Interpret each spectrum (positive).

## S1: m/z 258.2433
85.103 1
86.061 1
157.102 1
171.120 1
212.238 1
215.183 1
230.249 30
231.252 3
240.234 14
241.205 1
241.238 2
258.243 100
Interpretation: Neutral losses: H2O to 240.234, CO to 230.249. No formula scored well. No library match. Elutes at 276 s.

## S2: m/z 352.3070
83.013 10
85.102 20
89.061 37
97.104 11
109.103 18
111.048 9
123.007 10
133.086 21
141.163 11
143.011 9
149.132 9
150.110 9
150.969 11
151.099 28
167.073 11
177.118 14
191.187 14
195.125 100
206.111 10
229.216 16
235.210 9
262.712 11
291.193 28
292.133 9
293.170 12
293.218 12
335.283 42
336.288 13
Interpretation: Likely formula C18H38O5 ([M+NH4]+, ion C18H42NO5+). Elutes at 271 s.

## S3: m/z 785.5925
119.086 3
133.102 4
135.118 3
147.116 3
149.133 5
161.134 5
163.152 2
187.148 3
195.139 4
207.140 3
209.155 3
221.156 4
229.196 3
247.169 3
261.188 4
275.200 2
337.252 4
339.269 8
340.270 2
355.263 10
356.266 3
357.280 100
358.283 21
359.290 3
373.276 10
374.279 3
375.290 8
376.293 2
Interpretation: Fragments with one fitting formula: 161.134 C12H17+, 149.133 C11H17+. No formula scored well. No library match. Elutes at 244 s.

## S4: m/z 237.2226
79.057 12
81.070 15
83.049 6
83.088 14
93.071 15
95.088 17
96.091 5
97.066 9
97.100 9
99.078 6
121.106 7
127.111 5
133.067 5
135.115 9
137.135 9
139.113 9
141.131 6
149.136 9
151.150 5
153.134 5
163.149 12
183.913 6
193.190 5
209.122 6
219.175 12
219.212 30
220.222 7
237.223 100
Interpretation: Likely formula C16H28O ([M+H]+, ion C16H29O+). Elutes at 272 s.

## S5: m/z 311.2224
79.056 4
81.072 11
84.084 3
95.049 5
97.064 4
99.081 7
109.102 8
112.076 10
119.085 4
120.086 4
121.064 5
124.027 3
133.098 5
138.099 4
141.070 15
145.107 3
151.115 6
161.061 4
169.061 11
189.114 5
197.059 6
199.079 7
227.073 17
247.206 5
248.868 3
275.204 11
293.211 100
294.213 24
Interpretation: Likely formula C18H30O4 ([M+H]+, ion C18H31O4+). Elutes at 259 s.

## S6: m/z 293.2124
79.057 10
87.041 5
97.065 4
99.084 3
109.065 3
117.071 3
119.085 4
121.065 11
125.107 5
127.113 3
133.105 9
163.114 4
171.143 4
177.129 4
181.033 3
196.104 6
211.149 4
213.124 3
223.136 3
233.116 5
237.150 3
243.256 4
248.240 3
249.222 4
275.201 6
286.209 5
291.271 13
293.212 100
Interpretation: Neutral losses: C4H8 to 237.150. Fragments with one fitting formula: 127.113 C8H15O+, 117.071 C9H9+. No formula scored well. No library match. Elutes at 259 s.

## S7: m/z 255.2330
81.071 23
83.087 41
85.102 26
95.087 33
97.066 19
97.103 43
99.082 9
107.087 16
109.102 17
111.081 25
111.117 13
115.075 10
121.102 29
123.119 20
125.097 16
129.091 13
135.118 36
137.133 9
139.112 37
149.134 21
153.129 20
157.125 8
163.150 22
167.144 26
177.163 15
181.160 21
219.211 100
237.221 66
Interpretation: Ion formula C16H31O2+; adduct and structure open. Elutes at 272 s.
Peak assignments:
- m/z 81.071 C6H9+
- m/z 85.102 C6H13+
- m/z 97.066 C6H9O+
- m/z 99.082 C6H11O+
- m/z 107.087 C8H11+
- m/z 109.102 C8H13+
- m/z 111.081 C7H11O+
- m/z 111.117 C8H15+
- m/z 115.075 C6H11O2+
- m/z 121.102 C9H13+
- m/z 123.119 C9H15+
- m/z 125.097 C8H13O+
- m/z 135.118 C10H15+
- m/z 137.133 C10H17+
- m/z 139.112 C9H15O+
- m/z 153.129 C10H17O+
- m/z 167.144 C11H19O+ loss of C5H12O
- m/z 181.160 C12H21O+ loss of C4H10O

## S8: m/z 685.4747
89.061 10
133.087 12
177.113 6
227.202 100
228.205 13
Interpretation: [M+H]+ of C34H68O13; probably CCCCCCCCCCCC(=O)OCCOCCOCCOCCOCCOCCOCCOCCOCCOCCOCCO or a near isomer. Likely class: Fatty Acyls. Elutes at 291 s.
Peak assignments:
- m/z 89.061 C4H9O2+
- m/z 133.087 C6H13O3+
- m/z 177.113 C8H17O4+
- m/z 227.202 C14H27O2+
Possible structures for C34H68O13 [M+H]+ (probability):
- CCCCCCCCCCCC(=O)OCCOCCOCCOCCOCCOCCOCCOCCOCCOCCOCCO 74%
- not listed 26%

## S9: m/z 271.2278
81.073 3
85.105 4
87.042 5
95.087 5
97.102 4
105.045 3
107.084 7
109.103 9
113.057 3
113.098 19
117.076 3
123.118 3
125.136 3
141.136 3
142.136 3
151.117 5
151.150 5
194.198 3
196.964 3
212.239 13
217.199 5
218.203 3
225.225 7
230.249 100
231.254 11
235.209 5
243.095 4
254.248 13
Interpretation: Tentative composition C16H31O3+. Some main peaks are unassigned, so the spectrum may be mixed. Elutes at 284 s.

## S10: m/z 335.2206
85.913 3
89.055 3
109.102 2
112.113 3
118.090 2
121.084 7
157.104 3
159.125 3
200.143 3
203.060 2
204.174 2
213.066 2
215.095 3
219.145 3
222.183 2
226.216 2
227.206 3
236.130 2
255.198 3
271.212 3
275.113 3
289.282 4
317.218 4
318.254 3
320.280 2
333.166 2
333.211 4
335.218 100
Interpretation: Fragments with one fitting formula: 159.125 C6H15N4O+, 112.113 C7H14N+, 109.102 C8H13+. No formula scored well. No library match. Elutes at 242 s.

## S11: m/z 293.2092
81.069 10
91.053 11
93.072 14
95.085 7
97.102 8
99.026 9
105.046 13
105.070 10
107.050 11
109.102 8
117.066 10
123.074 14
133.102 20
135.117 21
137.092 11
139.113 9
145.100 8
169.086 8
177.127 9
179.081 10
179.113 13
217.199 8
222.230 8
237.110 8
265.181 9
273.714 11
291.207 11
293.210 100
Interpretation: Tentative composition C16H30NaO3+. This ion alone may not settle the call. Elutes at 284 s.

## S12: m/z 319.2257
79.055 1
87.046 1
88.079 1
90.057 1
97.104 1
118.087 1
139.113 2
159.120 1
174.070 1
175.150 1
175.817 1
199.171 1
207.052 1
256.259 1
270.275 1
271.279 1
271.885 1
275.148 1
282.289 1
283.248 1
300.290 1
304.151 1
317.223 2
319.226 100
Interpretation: Ion formula C18H32NaO3+; adduct and structure open. This ion alone may not settle the call. Elutes at 307 s.

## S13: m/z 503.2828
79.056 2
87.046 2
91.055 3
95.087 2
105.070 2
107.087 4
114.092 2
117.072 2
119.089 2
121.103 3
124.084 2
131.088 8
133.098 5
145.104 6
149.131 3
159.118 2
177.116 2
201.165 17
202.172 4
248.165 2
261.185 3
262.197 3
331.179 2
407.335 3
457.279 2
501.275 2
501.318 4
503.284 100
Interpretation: Neutral losses: CH2O2 to 457.279. Fragments with one fitting formula: 159.118 C12H15+, 133.098 C5H13N2O2+, 121.103 C9H13+, 107.087 C8H11+, 105.070 C8H9+, 95.087 C7H11+, 91.055 C7H7+. No formula scored well. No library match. Elutes at 238 s.

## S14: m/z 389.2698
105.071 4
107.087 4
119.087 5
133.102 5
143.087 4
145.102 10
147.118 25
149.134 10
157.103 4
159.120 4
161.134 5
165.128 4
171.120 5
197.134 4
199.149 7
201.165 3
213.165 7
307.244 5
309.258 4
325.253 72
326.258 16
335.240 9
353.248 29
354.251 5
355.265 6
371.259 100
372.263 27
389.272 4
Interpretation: Ion formula C24H37O4+; adduct and structure open. Elutes at 230 s.

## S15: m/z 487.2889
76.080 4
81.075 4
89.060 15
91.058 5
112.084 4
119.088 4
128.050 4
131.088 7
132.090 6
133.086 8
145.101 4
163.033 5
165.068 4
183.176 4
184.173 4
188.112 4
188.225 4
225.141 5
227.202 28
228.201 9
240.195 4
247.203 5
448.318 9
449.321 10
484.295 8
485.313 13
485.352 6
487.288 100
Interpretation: Fragments with one fitting formula: 128.050 C9H6N+, 89.060 C4H9O2+. No formula scored well. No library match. Elutes at 283 s.

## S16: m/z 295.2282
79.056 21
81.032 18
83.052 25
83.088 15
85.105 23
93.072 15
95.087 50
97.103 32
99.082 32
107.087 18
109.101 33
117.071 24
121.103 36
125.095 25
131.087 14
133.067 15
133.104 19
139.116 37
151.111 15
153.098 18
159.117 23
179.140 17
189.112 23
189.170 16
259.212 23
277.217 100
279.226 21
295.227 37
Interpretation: Ion formula C18H31O3+; adduct and structure open. Elutes at 235 s.

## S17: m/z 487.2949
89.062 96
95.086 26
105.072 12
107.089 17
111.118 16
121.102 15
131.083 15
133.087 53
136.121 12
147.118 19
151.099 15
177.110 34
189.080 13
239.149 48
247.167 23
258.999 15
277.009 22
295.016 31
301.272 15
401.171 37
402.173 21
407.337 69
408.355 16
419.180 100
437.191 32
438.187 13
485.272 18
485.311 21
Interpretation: Fragments with one fitting formula: 151.099 C7H11N4+, 147.118 C11H15+, 133.087 C6H13O3+, 121.102 C9H13+, 111.118 C8H15+, 95.086 C7H11+. No formula scored well. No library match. Elutes at 240 s.

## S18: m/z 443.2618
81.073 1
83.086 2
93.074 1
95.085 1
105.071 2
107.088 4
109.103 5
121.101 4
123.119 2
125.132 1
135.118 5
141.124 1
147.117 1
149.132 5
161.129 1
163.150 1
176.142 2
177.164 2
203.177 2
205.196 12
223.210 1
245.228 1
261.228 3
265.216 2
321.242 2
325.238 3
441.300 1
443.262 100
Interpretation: Fragments with one fitting formula: 163.150 C12H19+, 135.118 C10H15+, 83.086 C6H11+. No formula scored well. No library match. Elutes at 282 s.

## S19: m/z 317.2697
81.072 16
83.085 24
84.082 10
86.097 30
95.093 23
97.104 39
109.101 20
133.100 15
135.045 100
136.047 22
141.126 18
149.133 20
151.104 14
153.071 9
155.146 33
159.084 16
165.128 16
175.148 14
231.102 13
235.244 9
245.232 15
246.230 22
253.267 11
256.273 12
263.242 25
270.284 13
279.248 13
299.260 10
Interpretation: Fragments with one fitting formula: 86.097 C5H12N+. No formula scored well. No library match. Elutes at 258 s.

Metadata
Organism: Homo sapiens
Acquired on: maXis
This injection: method: maXis QTOF LC-MS; treatment: diet with fewer than 10 types of plants
Dataset: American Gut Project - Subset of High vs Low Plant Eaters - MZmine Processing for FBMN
